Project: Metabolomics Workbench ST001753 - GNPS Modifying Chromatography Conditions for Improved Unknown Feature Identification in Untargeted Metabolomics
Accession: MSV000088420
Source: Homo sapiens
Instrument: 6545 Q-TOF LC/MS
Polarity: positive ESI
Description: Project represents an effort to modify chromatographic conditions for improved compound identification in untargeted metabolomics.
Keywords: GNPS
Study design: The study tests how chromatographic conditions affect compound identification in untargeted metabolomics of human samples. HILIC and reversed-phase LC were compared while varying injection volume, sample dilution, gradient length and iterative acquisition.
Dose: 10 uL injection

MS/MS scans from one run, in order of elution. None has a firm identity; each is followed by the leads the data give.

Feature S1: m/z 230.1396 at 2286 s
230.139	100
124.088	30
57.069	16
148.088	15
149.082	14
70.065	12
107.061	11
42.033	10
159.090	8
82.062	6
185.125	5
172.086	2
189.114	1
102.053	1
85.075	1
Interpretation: Composition C12H16N5+; not identified further. Class: Diazines. This scan alone may not settle the call. (p = 0.92)

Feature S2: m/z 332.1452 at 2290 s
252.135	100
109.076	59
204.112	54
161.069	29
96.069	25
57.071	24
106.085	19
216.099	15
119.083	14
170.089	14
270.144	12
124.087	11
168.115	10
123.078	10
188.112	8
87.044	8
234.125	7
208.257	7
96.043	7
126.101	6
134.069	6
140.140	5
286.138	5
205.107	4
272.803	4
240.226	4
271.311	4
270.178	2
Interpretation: Ion formula probably C13H22N3O7+. (p = 0.65).
Structure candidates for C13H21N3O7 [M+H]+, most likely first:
  Cn1cnc(CC(NCC(=O)C(O)C(O)C(O)CO)C(=O)O)c1 (in silico) 0.11
  something else 0.89

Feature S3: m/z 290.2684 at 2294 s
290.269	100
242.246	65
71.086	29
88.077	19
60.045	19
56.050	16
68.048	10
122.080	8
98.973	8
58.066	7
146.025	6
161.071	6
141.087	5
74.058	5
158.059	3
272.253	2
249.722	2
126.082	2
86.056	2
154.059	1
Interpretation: [M+H]+ of C16H35NO3; a weak lead is N,N-bis(2-hydroxyethyl)dodecan-1-amine oxide, CCCCCCCCCCCC[N+]([O-])(CCO)CCO or something close to it. (p = 0.64).
Structure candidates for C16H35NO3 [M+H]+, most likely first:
  N,N-bis(2-hydroxyethyl)dodecan-1-amine oxide, CCCCCCCCCCCC[N+]([O-])(CCO)CCO 0.64
  something else 0.36

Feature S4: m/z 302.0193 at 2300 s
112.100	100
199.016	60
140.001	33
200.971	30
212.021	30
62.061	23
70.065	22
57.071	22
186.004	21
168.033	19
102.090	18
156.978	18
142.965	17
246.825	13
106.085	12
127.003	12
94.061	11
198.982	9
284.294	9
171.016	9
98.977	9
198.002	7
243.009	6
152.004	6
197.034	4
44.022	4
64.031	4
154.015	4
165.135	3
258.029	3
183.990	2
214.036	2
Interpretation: Low-mass fragments fit 127.003 C5H3O4+, 70.065 C4H8N+, 62.061 C2H8NO+. Commonly read as 70.065 (proline immonium), though other structures fit.

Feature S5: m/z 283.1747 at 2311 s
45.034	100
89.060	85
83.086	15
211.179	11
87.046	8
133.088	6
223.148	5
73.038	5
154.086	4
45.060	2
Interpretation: [M+H]+ of C12H26O7; best candidate, uncertain: Hexaethylene glycol, OCCOCCOCCOCCOCCOCCO. Class: Organooxygen compounds. (p = 0.67).
Structure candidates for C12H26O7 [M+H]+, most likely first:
  Hexaethylene glycol, OCCOCCOCCOCCOCCOCCO 0.67
  something else 0.33

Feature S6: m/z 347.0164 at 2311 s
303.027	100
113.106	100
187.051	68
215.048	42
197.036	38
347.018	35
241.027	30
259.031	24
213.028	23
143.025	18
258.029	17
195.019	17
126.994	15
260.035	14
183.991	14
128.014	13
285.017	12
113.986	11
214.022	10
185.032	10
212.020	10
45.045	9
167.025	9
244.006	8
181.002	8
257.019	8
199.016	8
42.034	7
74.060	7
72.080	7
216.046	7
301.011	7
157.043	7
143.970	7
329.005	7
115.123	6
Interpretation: Losses from the precursor: CO2 to 303.027. Low-mass fragments fit 113.106 C6H13N2+, 74.060 C3H8NO+, 42.034 C2H4N+.

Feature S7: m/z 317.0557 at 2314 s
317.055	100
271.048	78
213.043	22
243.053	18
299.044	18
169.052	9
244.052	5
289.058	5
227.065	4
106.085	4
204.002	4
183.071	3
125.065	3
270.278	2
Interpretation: Formula candidates: C10H13N4O6S+ (86% of fragment height). Losses from the precursor: H2O to 299.044.

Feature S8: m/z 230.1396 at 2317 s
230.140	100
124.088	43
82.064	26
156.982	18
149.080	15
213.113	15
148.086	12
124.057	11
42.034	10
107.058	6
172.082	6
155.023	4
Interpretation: Composition C12H16N5+; not identified further. This scan alone may not settle the call.

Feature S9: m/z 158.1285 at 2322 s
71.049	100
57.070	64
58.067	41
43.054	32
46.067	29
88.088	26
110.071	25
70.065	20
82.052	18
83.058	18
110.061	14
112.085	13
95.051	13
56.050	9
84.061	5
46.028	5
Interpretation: Ion formula probably C7H16N3O+. (p = 0.66)

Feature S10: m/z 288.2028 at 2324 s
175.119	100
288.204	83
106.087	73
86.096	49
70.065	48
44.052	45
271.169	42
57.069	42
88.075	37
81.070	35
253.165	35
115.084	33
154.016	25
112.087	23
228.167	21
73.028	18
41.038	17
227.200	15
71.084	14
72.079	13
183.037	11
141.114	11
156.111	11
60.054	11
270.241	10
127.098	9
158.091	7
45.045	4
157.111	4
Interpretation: Likely formula C12H25N5O3 ([M+H]+, ion C12H26N5O3+). Class: Carboxylic acids and derivatives. (p = 0.82).
Structure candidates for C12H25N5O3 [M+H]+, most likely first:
  LR dipeptide, CC(C)CC(N)C(=O)NC(CCCN=C(N)N)C(=O)O 0.21
  isoleucylarginine, CCC(C)C(N)C(=O)NC(CCCN=C(N)N)C(=O)O 0.17
  Arginylleucine, CC(C)CC(NC(=O)C(N)CCCNC(=N)N)C(=O)O 0.05
  something else 0.57

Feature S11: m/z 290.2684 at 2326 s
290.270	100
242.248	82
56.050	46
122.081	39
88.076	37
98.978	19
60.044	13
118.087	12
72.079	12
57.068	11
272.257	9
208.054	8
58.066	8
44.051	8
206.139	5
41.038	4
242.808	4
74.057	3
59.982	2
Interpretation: [M+H]+ of C16H35NO3; a weak lead is N,N-bis(2-hydroxyethyl)dodecan-1-amine oxide, CCCCCCCCCCCC[N+]([O-])(CCO)CCO or something close to it. (p = 0.51).
Structure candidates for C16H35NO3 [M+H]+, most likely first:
  N,N-bis(2-hydroxyethyl)dodecan-1-amine oxide, CCCCCCCCCCCC[N+]([O-])(CCO)CCO 0.29
  something else 0.71

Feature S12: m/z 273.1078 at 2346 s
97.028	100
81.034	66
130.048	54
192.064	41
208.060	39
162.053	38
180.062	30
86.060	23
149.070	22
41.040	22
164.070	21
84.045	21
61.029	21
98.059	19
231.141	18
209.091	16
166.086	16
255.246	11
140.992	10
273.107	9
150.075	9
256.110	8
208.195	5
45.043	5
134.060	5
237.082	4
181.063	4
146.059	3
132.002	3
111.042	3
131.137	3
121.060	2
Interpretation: Likely formula C11H16N2O6 ([M+H]+, ion C11H17N2O6+). (p = 0.76).
Structure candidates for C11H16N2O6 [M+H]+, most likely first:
  CC#CC(O)C(NC(=O)CCC(N)C(=O)O)C(=O)O 0.13
  something else 0.87

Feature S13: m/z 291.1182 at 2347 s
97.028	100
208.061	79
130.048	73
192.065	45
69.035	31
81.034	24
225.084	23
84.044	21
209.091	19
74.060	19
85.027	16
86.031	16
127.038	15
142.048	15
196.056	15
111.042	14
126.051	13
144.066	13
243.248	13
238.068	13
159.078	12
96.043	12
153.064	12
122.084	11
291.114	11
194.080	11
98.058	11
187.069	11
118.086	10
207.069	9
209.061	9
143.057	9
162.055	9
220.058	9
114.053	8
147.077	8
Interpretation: Ion formula probably C11H19N2O7+. This scan alone may not settle the call. (p = 0.77)

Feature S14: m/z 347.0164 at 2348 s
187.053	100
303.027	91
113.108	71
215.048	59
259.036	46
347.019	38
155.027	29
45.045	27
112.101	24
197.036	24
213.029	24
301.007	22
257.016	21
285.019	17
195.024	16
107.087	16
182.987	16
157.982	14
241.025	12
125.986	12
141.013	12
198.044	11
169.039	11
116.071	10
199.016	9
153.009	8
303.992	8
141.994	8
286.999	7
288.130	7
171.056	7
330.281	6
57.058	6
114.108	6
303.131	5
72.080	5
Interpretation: Losses from the precursor: CO2 to 303.027. Low-mass fragments fit 116.071 C5H10NO2+, 113.108 C6H13N2+, 107.087 C8H11+.

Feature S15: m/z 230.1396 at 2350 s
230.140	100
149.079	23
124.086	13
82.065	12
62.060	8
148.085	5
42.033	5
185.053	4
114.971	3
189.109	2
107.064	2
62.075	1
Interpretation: Composition C12H16N5+; not identified further. Class: Diazines. This scan alone may not settle the call. (p = 0.92)

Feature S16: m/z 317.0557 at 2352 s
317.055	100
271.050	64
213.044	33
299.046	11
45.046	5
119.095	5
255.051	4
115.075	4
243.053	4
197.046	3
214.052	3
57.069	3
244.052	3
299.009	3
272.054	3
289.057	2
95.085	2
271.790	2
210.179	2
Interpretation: Formula candidates: C10H13N4O6S+ (79% of fragment height). Losses from the precursor: H2O to 299.046, CH2O2 to 271.050. Low-mass fragments fit 57.069 C4H9+.
